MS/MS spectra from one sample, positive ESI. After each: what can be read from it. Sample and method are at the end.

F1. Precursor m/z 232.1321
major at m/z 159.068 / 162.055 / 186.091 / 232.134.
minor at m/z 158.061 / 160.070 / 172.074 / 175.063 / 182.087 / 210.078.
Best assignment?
C14H18NO2+; most likely C14H17NO2 as [M+H]+. No structure assigned. Likely class: Quinolines and derivatives. This scan alone may not settle the call. Retention time: 258 s.
Candidates for C14H17NO2 [M+H]+, with the chance of each: 1-hydroxy-2-pentylquinolin-4-one, CCCCCc1cc(=O)c2ccccc2n1O 0.46 | something else 0.54
Annotated peaks: 159.068 = C10H9NO+• | 162.055 = C9H8NO2+ loss of C5H10 | 172.074 = C11H10NO+ loss of C3H8O | 175.063 = C10H9NO2+• | 186.091 = C12H12NO+ loss of C2H6O | 232.134 = C14H18NO2+ precursor

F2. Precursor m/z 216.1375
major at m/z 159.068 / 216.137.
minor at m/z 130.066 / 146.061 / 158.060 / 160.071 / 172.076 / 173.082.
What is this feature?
[M+H]+ of C14H17NO; best candidate, uncertain: Pseudane V, CCCCCc1cc(=O)c2ccccc2[nH]1. Likely class: Quinolines and derivatives. Retention time: 259 s.
Candidates for C14H17NO [M+H]+, with the chance of each: Pseudane V, CCCCCc1cc(=O)c2ccccc2[nH]1 0.55 | 2-isopentylquinoline-4-one, CC(C)CCc1cc(=O)c2ccccc2[nH]1 0.10 | something else 0.35
Annotated peaks: 130.066 = C9H8N+ loss of C5H10O | 159.068 = C10H9NO+• | 172.076 = C11H10NO+ loss of C3H8 | 216.137 = C14H18NO+ precursor

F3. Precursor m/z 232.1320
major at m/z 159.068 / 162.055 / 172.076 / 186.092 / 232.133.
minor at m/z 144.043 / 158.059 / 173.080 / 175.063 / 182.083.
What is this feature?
C14H18NO2+; most likely C14H17NO2 as [M+H]+. No structure assigned. Likely class: Quinolines and derivatives. This scan alone may not settle the call. Retention time: 260 s.
Candidates for C14H17NO2 [M+H]+, with the chance of each: 1-hydroxy-2-pentylquinolin-4-one, CCCCCc1cc(=O)c2ccccc2n1O 0.45 | something else 0.55
Annotated peaks: 159.068 = C10H9NO+• | 162.055 = C9H8NO2+ loss of C5H10 | 172.076 = C11H10NO+ loss of C3H8O | 186.092 = C12H12NO+ loss of C2H6O | 232.133 = C14H18NO2+ precursor

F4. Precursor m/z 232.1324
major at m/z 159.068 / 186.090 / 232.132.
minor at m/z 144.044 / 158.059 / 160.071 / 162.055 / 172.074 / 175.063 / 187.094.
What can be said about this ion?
C14H18NO2+; most likely C14H17NO2 as [M+H]+. No structure assigned. Likely class: Quinolines and derivatives. This scan alone may not settle the call. Retention time: 261 s.
Candidates for C14H17NO2 [M+H]+, with the chance of each: 1-hydroxy-2-pentylquinolin-4-one, CCCCCc1cc(=O)c2ccccc2n1O 0.45 | something else 0.55
Annotated peaks: 144.044 = C9H6NO+ loss of C5H12O | 158.059 = C10H8NO+ loss of C4H10O | 159.068 = C10H9NO+• | 162.055 = C9H8NO2+ loss of C5H10 | 186.090 = C12H12NO+ loss of C2H6O | 232.132 = C14H18NO2+ precursor

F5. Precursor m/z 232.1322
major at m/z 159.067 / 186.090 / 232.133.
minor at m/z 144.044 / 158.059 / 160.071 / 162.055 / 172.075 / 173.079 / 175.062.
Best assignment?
[M+H]+ of C14H17NO2; best candidate, uncertain: 1-hydroxy-2-pentylquinolin-4-one, CCCCCc1cc(=O)c2ccccc2n1O. Likely class: Quinolines and derivatives. Retention time: 265 s.
Candidates for C14H17NO2 [M+H]+, with the chance of each: 1-hydroxy-2-pentylquinolin-4-one, CCCCCc1cc(=O)c2ccccc2n1O 0.59 | something else 0.41
Annotated peaks: 144.044 = C9H6NO+ loss of C5H12O | 158.059 = C10H8NO+ loss of C4H10O | 159.067 = C10H9NO+• | 162.055 = C9H8NO2+ loss of C5H10 | 172.075 = C11H10NO+ loss of C3H8O | 186.090 = C12H12NO+ loss of C2H6O | 232.133 = C14H18NO2+ precursor

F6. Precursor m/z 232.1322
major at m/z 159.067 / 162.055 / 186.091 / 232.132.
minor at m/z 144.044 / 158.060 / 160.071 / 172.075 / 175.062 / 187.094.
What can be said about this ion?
[M+H]+ of C14H17NO2; best candidate, uncertain: 1-hydroxy-2-pentylquinolin-4-one, CCCCCc1cc(=O)c2ccccc2n1O. Likely class: Quinolines and derivatives. Retention time: 267 s.
Candidates for C14H17NO2 [M+H]+, with the chance of each: 1-hydroxy-2-pentylquinolin-4-one, CCCCCc1cc(=O)c2ccccc2n1O 0.59 | something else 0.41
Annotated peaks: 144.044 = C9H6NO+ loss of C5H12O | 158.060 = C10H8NO+ loss of C4H10O | 159.067 = C10H9NO+• | 162.055 = C9H8NO2+ loss of C5H10 | 172.075 = C11H10NO+ loss of C3H8O | 186.091 = C12H12NO+ loss of C2H6O | 232.132 = C14H18NO2+ precursor

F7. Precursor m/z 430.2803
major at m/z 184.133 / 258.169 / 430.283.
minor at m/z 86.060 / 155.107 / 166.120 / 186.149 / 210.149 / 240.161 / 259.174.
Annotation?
By mass alone: 155.107 C9H15O2+, 86.060 C4H8NO+. Formula: undetermined. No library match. Retention time: 269 s.

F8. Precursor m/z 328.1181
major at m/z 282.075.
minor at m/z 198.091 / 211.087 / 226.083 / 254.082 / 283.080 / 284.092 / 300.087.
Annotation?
C18H18NO5+; most likely C18H17NO5 as [M+H]+. No structure assigned. Retention time: 272 s.
Annotated peaks: 198.091 = C13H12NO+ | 282.075 = C16H12NO4+ loss of C2H6O | 284.092 = C16H14NO4+ loss of C2H4O | 300.087 = C16H14NO5+ loss of C2H4

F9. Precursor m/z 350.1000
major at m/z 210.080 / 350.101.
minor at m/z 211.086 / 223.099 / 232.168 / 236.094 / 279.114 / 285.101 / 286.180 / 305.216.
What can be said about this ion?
Best ion formula, uncertain: C18H17NNaO5+. This scan alone may not settle the call. Retention time: 273 s.

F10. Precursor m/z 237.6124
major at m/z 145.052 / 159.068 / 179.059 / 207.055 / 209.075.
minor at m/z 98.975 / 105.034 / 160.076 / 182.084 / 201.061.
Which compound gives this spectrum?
Formula: undetermined. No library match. Retention time: 275 s.

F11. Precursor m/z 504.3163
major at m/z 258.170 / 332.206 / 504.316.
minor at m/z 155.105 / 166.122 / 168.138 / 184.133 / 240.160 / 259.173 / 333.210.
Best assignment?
By mass alone: 168.138 C10H18NO+, 166.122 C10H16NO+. Formula: undetermined. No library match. Retention time: 275 s.

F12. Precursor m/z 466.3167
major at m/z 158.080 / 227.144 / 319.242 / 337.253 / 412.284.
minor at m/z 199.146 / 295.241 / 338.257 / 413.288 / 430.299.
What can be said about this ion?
Likely glycocholic acid, CC(CCC(=O)NCC(=O)O)C1CCC2C3C(O)CC4CC(O)CCC4(C)C3CC(O)C12C (C26H43NO6, [M+H]+). Likely class: Steroids and steroid derivatives. Retention time: 277 s.
Candidates for C26H43NO6 [M+H]+, with the chance of each: glycocholic acid, CC(CCC(=O)NCC(=O)O)C1CCC2C3C(O)CC4CC(O)CCC4(C)C3CC(O)C12C 0.86 | something else 0.14
Annotated peaks: 158.080 = C7H12NO3+ | 319.242 = C24H31+ | 337.253 = C24H33O+ | 412.284 = C26H38NO3+ loss of 3 H2O

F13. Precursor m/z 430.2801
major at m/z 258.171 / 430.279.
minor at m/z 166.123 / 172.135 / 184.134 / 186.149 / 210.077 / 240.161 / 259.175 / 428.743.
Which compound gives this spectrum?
Best ion formula, uncertain: C23H36N5O3+. This scan alone may not settle the call. Retention time: 286 s.
Annotated peaks: 166.123 = C10H16NO+ | 184.134 = C10H18NO2+ | 186.149 = C10H20NO2+ | 210.077 = C11H8N5+ | 240.161 = C16H20N2+• | 258.171 = C14H20N5+ | 430.279 = C23H36N5O3+ precursor

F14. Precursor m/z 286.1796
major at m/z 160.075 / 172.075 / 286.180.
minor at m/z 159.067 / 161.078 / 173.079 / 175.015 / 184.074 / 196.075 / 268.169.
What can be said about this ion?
C18H24NO2+; most likely C18H23NO2 as [M+H]+. No structure assigned. This scan alone may not settle the call. Retention time: 287 s.
Annotated peaks: 160.075 = C10H10NO+ | 172.075 = C11H10NO+ | 268.169 = C18H22NO+ loss of H2O | 286.180 = C18H24NO2+ precursor

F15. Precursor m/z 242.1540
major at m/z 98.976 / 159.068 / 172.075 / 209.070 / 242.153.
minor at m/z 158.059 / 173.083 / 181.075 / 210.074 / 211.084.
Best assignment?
The ion is C16H20NO+. Much of the strong signal is not assigned to this ion. Retention time: 287 s.

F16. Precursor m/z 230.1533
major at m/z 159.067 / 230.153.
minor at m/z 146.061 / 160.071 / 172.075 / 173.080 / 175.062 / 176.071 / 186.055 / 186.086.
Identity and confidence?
C15H20NO+; most likely C15H19NO as [M+H]+. No structure assigned. This scan alone may not settle the call. Retention time: 287 s.
Candidates for C15H19NO [M+H]+, with the chance of each: 2-hexyl-1H-quinolin-4-one, CCCCCCc1cc(=O)c2ccccc2[nH]1 (in silico) 0.12 | something else 0.88
Annotated peaks: 159.067 = C10H9NO+• | 172.075 = C11H10NO+ loss of C4H10 | 230.153 = C15H20NO+ precursor

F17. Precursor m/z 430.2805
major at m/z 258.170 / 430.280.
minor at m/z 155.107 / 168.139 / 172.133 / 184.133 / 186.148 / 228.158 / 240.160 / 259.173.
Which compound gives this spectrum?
Best ion formula, uncertain: C23H36N5O3+. This scan alone may not settle the call. Retention time: 287 s.
Annotated peaks: 172.133 = C9H18NO2+ | 184.133 = C10H18NO2+ | 186.148 = C10H20NO2+ | 228.158 = C12H22NO3+ | 240.160 = C13H22NO3+ | 258.170 = C14H20N5+ | 430.280 = C23H36N5O3+ precursor

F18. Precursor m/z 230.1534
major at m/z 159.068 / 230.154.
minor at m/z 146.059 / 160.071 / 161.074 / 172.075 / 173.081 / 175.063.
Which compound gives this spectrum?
C15H20NO+; most likely C15H19NO as [M+H]+. No structure assigned. This scan alone may not settle the call. Retention time: 289 s.
Candidates for C15H19NO [M+H]+, with the chance of each: 2-hexyl-1H-quinolin-4-one, CCCCCCc1cc(=O)c2ccccc2[nH]1 (in silico) 0.12 | something else 0.88
Annotated peaks: 159.068 = C10H9NO+• | 172.075 = C11H10NO+ loss of C4H10 | 230.154 = C15H20NO+ precursor

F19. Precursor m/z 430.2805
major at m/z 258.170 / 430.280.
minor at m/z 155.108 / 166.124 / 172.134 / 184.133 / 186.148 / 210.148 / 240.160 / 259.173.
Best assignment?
Best ion formula, uncertain: C23H36N5O3+. This scan alone may not settle the call. Retention time: 289 s.
Annotated peaks: 172.134 = C9H18NO2+ | 184.133 = C10H18NO2+ | 186.148 = C10H20NO2+ | 210.148 = C12H20NO2+ | 240.160 = C13H22NO3+ | 258.170 = C14H20N5+ | 430.280 = C23H36N5O3+ precursor

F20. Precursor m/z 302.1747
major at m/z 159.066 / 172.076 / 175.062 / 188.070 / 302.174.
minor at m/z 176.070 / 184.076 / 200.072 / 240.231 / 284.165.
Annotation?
Losses from the precursor: H2O to 284.165. Formula: undetermined. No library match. Retention time: 290 s.

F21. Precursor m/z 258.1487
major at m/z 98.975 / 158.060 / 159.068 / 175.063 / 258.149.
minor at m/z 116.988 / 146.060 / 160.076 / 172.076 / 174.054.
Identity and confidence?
C16H20NO2+; most likely C16H19NO2 as [M+H]+. No structure assigned. Likely class: Quinolines and derivatives. Retention time: 291 s.
Annotated peaks: 146.060 = C9H8NO+ | 158.060 = C10H8NO+ | 159.068 = C10H9NO+• | 160.076 = C10H10NO+ loss of C6H10O | 172.076 = C11H10NO+ loss of C5H10O | 174.054 = C10H8NO2+ loss of C6H12 | 175.063 = C10H9NO2+• | 258.149 = C16H20NO2+ precursor

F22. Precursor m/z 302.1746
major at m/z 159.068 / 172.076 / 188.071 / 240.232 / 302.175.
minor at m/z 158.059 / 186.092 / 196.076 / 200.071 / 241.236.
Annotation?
Best ion formula, uncertain: C18H24NO3+. Retention time: 292 s.
Annotated peaks: 158.059 = C10H8NO+ | 159.068 = C10H9NO+• | 172.076 = C11H10NO+ | 188.071 = C11H10NO2+ | 200.071 = C12H10NO2+ | 302.175 = C18H24NO3+ precursor

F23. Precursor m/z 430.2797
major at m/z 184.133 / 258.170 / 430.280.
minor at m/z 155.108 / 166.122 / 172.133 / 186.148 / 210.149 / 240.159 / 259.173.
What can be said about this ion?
Best ion formula, uncertain: C23H36N5O3+. This scan alone may not settle the call. Retention time: 293 s.
Annotated peaks: 166.122 = C10H16NO+ | 172.133 = C9H18NO2+ | 184.133 = C10H18NO2+ | 186.148 = C10H20NO2+ | 210.149 = C12H20NO2+ | 240.159 = C13H22NO3+ | 258.170 = C14H20N5+ | 430.280 = C23H36N5O3+ precursor

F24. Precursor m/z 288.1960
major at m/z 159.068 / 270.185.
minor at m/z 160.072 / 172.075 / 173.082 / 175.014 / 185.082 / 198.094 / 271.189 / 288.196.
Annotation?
Best ion formula, uncertain: C18H26NO2+. This scan alone may not settle the call. Retention time: 300 s.
Annotated peaks: 159.068 = C10H9NO+• | 172.075 = C11H10NO+ | 270.185 = C18H24NO+ loss of H2O | 288.196 = C18H26NO2+ precursor

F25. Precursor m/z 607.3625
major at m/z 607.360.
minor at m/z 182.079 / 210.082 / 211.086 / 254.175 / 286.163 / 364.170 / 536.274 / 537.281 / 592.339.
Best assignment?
Formula: undetermined. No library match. Retention time: 304 s.

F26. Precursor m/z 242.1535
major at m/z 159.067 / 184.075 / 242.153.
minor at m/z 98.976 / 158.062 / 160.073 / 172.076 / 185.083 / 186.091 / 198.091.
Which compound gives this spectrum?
Tentative formulas, best first: C16H20NO+ (60% of fragment height). Top candidate: [M+H]+ of C16H19NO. Under C16H20NO+: fragments: 198.091 C13H12NO+, 186.091 C12H12NO+, 184.075 C12H10NO+, 172.076 C11H10NO+. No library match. Retention time: 307 s.

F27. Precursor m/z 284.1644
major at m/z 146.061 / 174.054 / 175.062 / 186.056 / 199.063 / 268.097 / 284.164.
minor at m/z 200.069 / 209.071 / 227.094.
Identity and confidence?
Reads as metal adduct ion. Retention time: 307 s.

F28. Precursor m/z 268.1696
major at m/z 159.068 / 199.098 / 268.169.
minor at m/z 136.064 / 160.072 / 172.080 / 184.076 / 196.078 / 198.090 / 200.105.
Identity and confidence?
Best ion formula, uncertain: C18H22NO+. This scan alone may not settle the call. Retention time: 307 s.
Annotated peaks: 159.068 = C10H9NO+• | 184.076 = C12H10NO+ loss of C6H12 | 198.090 = C13H12NO+ loss of C5H10 | 199.098 = C13H13NO+• | 268.169 = C18H22NO+ precursor

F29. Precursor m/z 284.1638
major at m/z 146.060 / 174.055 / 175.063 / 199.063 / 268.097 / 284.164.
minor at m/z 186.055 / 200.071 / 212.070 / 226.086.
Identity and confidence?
Reads as metal adduct ion. Retention time: 308 s.

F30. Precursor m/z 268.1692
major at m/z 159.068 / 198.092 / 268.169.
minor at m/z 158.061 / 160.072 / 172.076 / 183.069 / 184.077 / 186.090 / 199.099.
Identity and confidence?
C18H22NO+; most likely C18H21NO as [M+H]+. No structure assigned. This scan alone may not settle the call. Retention time: 309 s.
Annotated peaks: 159.068 = C10H9NO+• | 172.076 = C11H10NO+ loss of C7H12 | 186.090 = C12H12NO+ loss of C6H10 | 198.092 = C13H12NO+ loss of C5H10 | 199.099 = C13H13NO+• | 268.169 = C18H22NO+ precursor

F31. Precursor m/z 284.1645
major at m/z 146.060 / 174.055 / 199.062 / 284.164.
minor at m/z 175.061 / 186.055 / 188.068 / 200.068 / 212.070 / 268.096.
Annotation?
Reads as metal adduct ion. Retention time: 310 s.

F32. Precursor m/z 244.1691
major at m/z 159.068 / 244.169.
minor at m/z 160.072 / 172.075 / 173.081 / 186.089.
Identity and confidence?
C16H22NO+; most likely C16H21NO as [M+H]+. No structure assigned. This scan alone may not settle the call. Retention time: 313 s.
Candidates for C16H21NO [M+H]+, with the chance of each: HHQ, CCCCCCCc1cc(=O)c2ccccc2[nH]1 0.18 | 2-(5-methylhexyl)-1H-quinolin-4-one, CC(C)CCCCc1cc(=O)c2ccccc2[nH]1 0.16 | something else 0.66
Annotated peaks: 159.068 = C10H9NO+• | 172.075 = C11H10NO+ loss of C5H12 | 244.169 = C16H22NO+ precursor

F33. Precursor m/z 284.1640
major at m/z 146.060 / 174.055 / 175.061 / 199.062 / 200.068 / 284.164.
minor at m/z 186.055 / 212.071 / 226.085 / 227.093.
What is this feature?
Best ion formula, uncertain: C18H22NO2+. This scan alone may not settle the call. Retention time: 313 s.
Annotated peaks: 146.060 = C9H8NO+ | 174.055 = C10H8NO2+ | 186.055 = C11H8NO2+ loss of C7H14 | 199.062 = C12H9NO2+• | 212.071 = C13H10NO2+ loss of C5H12 | 226.085 = C14H12NO2+ loss of C4H10 | 227.093 = C14H13NO2+• | 284.164 = C18H22NO2+ precursor

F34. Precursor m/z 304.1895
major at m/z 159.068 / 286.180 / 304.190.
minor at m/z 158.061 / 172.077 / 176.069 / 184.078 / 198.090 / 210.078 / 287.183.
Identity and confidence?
Best ion formula, uncertain: C18H26NO3+. This scan alone may not settle the call. Retention time: 313 s.
Annotated peaks: 159.068 = C10H9NO+• | 286.180 = C18H24NO2+ loss of H2O | 304.190 = C18H26NO3+ precursor

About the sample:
Organism: Pseudomonas aeruginosa
Acquired on: impact
Setting: static 24-well plate, 37 C
Porcine gastric mucin % w/v: 0.5
Time: 72 h
Medium: Romling artificial sputum medium
Strain: PAO1
Dataset: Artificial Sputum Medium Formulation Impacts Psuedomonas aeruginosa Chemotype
Tags: artificial sputum medium, ASM, Biofilm
